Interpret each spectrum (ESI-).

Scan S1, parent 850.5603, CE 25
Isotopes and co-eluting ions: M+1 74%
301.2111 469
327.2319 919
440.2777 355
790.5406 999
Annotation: Ion C47H81NO10P-, likely [M+HCOO]- of C46H80NO8P; structure open. Likely class: Glycerophospholipids. Confidence 0.88. It comes off at 3.9 min.
Fragment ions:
m/z 790.5406 C45H77NO8P- loss of C2H4O2
m/z 440.2777 C20H43NO7P-
m/z 327.2319 C22H31O2-

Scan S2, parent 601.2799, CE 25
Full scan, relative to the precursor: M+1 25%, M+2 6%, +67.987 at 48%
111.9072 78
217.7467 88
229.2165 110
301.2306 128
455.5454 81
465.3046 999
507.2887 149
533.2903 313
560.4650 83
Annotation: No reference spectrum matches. Formula candidates: C30H42N4O7P-, score 0.08. It comes off at 3.9 min.

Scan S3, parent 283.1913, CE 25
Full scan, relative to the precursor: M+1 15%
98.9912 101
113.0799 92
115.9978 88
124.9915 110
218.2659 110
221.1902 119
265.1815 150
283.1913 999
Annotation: Tentative composition C16H27O4-. It comes off at 3.9 min.

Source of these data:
Source: Mus musculus
MS platform: Thermo Q Exactive Plus Orbitrap
Study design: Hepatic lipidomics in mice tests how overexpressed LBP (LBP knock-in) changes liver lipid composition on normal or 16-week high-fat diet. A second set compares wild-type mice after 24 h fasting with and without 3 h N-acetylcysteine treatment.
Sample: material: liver; treatment: 24 h fasting, no NAC; genotype: wild type; method: negative mode, reversed phase C18
Project: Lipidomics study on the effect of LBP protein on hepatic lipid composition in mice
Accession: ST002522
